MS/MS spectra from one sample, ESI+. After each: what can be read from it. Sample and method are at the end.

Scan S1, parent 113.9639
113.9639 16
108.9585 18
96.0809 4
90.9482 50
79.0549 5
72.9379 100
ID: Likely iron adduct ion: FeC2H4NO+. Retention 311 s.

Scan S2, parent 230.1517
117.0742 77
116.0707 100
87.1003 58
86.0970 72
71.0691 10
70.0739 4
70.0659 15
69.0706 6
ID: By mass alone: 116.0707 C5H10NO2+, 86.0970 C5H12N+. Possible markers: 86.0970 (leucine or isoleucine immonium). Retention 312 s.

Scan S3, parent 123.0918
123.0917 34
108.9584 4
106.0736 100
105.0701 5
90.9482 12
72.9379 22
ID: Tentative composition C7H11N2+. The call may need more than this one scan. Some main peaks are unassigned, so the spectrum may be mixed. Retention 316 s.

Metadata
Instrument: Q Exactive
Material: sewage sludge
Method: iterative inclusion list acquisition
Data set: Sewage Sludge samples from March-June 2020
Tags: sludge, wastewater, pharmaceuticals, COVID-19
